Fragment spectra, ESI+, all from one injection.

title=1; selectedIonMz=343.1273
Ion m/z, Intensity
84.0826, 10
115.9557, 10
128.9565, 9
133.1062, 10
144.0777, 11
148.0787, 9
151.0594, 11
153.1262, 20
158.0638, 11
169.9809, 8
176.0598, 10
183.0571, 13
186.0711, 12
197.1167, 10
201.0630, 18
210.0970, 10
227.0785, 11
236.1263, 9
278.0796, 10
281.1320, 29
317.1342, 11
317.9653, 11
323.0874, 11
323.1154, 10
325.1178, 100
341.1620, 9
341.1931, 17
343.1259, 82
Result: Ion formula probably C16H20N2NaO5+. This ion alone may not settle the call. RT 2.5 min.

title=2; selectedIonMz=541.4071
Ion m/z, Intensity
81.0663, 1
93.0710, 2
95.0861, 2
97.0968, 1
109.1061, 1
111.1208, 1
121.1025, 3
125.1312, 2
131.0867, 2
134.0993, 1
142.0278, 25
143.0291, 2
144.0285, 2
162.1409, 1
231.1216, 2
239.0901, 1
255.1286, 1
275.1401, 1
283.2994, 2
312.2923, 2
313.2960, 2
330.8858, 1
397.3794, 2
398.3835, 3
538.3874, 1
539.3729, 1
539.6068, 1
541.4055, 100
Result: Small ions: 131.0867 C10H11+, 121.1025 C9H13+, 95.0861 C7H11+, 93.0710 C7H9+. RT 7.1 min.

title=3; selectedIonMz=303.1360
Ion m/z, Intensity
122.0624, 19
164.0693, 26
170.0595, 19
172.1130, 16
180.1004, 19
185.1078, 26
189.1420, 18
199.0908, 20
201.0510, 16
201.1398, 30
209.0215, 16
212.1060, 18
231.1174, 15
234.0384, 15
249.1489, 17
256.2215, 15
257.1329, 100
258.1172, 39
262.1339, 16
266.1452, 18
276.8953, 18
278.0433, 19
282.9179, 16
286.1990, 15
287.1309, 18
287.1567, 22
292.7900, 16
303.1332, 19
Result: Small ions: 172.1130 C12H14N+. RT 2.5 min.

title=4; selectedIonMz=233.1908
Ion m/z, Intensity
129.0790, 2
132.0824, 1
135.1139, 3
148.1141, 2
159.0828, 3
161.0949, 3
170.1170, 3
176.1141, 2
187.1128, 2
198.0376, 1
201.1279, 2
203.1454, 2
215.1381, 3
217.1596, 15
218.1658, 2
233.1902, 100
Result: Ion formula probably C16H25O+. This spectrum alone may not be enough to confirm it. RT 3.0 min.

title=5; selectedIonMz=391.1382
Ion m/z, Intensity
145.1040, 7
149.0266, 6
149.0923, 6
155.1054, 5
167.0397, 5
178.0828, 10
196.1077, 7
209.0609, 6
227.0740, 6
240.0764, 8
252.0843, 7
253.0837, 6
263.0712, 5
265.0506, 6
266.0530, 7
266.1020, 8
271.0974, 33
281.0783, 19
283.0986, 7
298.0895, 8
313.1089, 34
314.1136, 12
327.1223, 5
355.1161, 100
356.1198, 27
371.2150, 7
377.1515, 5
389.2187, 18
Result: Ion formula C20H23O8+; adduct and structure open. This scan alone may not settle the call. RT 2.7 min.

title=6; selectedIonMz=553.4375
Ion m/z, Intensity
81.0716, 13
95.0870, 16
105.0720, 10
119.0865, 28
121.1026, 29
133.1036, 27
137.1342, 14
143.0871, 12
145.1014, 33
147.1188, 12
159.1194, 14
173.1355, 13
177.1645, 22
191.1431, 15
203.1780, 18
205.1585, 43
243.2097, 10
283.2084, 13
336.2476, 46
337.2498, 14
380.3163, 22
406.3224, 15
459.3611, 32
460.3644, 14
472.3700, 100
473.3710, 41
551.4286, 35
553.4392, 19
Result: Ion formula probably C40H57O+. This scan alone may not settle the call. RT 12.0 min.
Fragment ions: 119.0865 C9H11+ | 121.1026 C9H13+ | 143.0871 C11H11+ | 145.1014 C11H13+ | 177.1645 C13H21+ | 191.1431 C13H19O+ | 205.1585 C14H21O+ | 283.2084 C20H27O+ | 336.2476 C24H32O+• | 406.3224 C29H42O+• | 472.3700 C34H48O+• | 553.4392 C40H57O+ precursor
Structure candidates for C40H56O [M+H]+, most likely first: beta-Cryptoxanthin, CC(C=CC=C(C)C=CC1=C(C)CCCC1(C)C)=CC=CC=C(C)C=CC=C(C)C=CC1=C(C)CC(O)CC1(C)C 0.16 | Rubixanthin, CC(C)=CCCC(C)=CC=CC(C)=CC=CC(C)=CC=CC=C(C)C=CC=C(C)C=CC1=C(C)CC(O)CC1(C)C 0.08 | Zeinoxanthin, CC(C=CC=C(C)C=CC1=C(C)CC(O)CC1(C)C)=CC=CC=C(C)C=CC=C(C)C=CC1C(C)=CCCC1(C)C 0.04 | Mutatochrome, CC(C=CC=C(C)C=CC1=C(C)CCCC1(C)C)=CC=CC=C(C)C=CC=C(C)C1C=C2C(C)(C)CCCC2(C)O1 0.04 | beta-carotene 15,15' epoxide, CC(C=CC1=C(C)CCCC1(C)C)=CC=CC(C)=CC1OC1C=C(C)C=CC=C(C)C=CC1=C(C)CCCC1(C)C 0.03 | something else 0.65

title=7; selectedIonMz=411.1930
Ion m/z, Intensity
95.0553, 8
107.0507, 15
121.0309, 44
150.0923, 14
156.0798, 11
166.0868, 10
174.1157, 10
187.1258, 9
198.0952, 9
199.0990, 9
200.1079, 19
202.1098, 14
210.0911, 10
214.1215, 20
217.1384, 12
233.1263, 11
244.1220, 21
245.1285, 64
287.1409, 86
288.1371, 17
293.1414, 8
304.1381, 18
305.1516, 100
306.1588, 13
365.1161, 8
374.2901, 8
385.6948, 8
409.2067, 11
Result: Small ions: 150.0923 C9H12NO+. RT 2.8 min.

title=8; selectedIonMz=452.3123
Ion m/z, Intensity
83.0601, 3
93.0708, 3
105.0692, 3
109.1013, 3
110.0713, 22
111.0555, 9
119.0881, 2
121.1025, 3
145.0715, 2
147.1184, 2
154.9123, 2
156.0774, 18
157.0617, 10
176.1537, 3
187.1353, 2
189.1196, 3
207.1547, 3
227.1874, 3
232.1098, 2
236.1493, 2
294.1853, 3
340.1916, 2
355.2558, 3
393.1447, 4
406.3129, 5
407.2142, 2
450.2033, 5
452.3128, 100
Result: C24H42N3O5+; most likely C24H41N3O5 as [M+H]+. No structure assigned. RT 3.2 min.
Fragment ions: 83.0601 C4H7N2+ | 93.0708 C7H9+ | 109.1013 C8H13+ | 110.0713 C5H8N3+ | 111.0555 C5H7N2O+ | 121.1025 C9H13+ | 147.1184 C11H15+ | 156.0774 C6H10N3O2+ | 157.0617 C6H9N2O3+ | 232.1098 C12H14N3O2+ | 236.1493 C10H22NO5+ | 294.1853 C17H26O4+• | 452.3128 C24H42N3O5+ precursor
Structure candidates for C24H41N3O5 [M+H]+, most likely first: O=C(O)CCCCCCCCCCCCCCCCC(=O)NC(Cc1cnc[nH]1)C(=O)O (in silico) 0.11 | something else 0.89

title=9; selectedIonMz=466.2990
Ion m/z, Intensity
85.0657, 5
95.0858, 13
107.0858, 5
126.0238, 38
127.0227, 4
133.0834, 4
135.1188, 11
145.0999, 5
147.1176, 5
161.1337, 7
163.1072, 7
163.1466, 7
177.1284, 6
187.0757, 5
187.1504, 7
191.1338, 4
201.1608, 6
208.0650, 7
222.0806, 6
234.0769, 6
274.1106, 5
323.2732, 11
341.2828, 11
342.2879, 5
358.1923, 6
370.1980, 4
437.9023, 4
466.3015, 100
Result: Ion formula C26H44NO4S+; adduct and structure open. RT 6.8 min.

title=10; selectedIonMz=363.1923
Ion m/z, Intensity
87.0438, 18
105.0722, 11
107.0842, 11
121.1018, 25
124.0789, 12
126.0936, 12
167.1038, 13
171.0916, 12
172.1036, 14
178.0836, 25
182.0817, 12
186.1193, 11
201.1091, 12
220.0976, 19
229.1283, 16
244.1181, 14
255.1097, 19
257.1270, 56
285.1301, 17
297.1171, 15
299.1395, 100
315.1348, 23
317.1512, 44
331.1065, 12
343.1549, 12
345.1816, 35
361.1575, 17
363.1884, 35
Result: C19H27N2O5+; most likely C19H26N2O5 as [M+H]+. No structure assigned. RT 2.8 min.
Fragment ions: 87.0438 C4H7O2+ | 121.1018 C9H13+ | 167.1038 C5H15N2O4+ | 171.0916 C11H11N2+ | 182.0817 C9H12NO3+ | 220.0976 C12H14NO3+ | 244.1181 C11H18NO5+ | 255.1097 C12H17NO5+• | 257.1270 C12H19NO5+• | 299.1395 C17H19N2O3+ (loss of C2H8O2) | 315.1348 C17H19N2O4+ (loss of C2H8O) | 317.1512 C17H21N2O4+ (loss of C2H6O) | 345.1816 C19H25N2O4+ (loss of H2O)
Structure candidates for C19H26N2O5 [M+H]+, most likely first: CCOCCN1C(=O)COCC1C(O)c1ccc(NC(=O)C2CC2)cc1 0.38 | something else 0.62

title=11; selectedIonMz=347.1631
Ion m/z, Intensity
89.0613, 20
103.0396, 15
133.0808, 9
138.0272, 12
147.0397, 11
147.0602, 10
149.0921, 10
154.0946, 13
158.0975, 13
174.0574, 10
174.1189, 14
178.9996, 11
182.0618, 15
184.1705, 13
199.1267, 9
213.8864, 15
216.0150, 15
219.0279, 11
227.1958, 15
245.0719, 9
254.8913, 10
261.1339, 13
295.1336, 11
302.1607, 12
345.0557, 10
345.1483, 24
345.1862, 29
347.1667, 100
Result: Small ions: 158.0975 C11H12N+, 149.0921 C5H13N2O3+, 103.0396 C4H7O3+. RT 2.2 min.

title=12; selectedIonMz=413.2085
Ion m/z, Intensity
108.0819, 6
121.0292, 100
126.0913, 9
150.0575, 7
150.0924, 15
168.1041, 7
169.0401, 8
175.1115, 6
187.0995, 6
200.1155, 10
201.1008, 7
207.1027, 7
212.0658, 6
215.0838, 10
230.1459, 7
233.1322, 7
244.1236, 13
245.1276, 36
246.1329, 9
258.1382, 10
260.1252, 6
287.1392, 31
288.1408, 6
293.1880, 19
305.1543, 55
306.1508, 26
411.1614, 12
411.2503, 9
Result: Small ions: 150.0924 C9H12NO+, 108.0819 C7H10N+. RT 2.8 min.

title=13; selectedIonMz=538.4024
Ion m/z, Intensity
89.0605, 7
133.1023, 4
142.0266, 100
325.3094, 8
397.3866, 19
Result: Tentatively CCC(CCC(C)C1CCC2C3CC=C4CC(OP(=O)(O)OCCN)CCC4(C)C3CCC12C)C(C)C or a related isomer (C31H56NO4P, [M+H]+). Class: Steroids and steroid derivatives. RT 6.9 min.
Fragment ions: 133.1023 C10H13+ | 142.0266 C2H9NO4P+ | 397.3866 C29H49+
Structure candidates for C31H56NO4P [M+H]+, most likely first: CCC(CCC(C)C1CCC2C3CC=C4CC(OP(=O)(O)OCCN)CCC4(C)C3CCC12C)C(C)C 0.15 | something else 0.85

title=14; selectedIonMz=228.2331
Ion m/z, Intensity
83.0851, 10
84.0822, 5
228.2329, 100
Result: Ion formula probably C14H30NO+. This scan alone may not settle the call. RT 6.1 min.
Fragment ions: 83.0851 C6H11+ | 228.2329 C14H30NO+ precursor

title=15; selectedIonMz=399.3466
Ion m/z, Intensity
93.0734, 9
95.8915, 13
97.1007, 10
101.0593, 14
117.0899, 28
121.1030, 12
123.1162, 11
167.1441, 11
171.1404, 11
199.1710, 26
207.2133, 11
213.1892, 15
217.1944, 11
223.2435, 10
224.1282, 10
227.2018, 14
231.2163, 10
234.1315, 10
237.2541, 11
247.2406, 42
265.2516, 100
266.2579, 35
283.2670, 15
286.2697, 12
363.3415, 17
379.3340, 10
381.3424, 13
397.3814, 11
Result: Ion formula probably C24H47O4+. RT 7.1 min.

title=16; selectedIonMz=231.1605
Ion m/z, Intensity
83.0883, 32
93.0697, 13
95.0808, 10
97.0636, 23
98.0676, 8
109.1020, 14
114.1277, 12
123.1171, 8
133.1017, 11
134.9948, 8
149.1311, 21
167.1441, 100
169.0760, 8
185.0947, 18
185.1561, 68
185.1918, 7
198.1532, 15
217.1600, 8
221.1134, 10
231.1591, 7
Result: Ion formula C12H23O4+; adduct and structure open. This scan alone may not settle the call. RT 3.0 min.

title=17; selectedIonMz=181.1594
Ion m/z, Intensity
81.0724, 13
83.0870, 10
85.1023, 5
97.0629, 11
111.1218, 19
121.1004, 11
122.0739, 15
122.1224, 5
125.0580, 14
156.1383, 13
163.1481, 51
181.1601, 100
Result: Ion formula C12H21O+; adduct and structure open. RT 5.0 min.

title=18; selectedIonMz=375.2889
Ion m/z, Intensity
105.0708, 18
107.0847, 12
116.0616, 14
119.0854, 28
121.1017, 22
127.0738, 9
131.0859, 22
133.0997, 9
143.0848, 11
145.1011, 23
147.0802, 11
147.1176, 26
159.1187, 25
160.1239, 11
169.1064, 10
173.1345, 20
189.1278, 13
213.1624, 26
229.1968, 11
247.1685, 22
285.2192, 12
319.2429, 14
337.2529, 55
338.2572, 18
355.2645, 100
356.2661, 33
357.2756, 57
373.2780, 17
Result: Ion formula C24H39O3+; adduct and structure open. RT 3.7 min.

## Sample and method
Species: Homo sapiens
Instrument: maXis
Sample: material: feces (swab extract); extract: 90% ethanol; method: RP C18 LC-MS/MS positive, maXis qTOF
Dataset: AMG 500 antibiotics 09222016
Tags: Fecal, American Gut, antibiotic
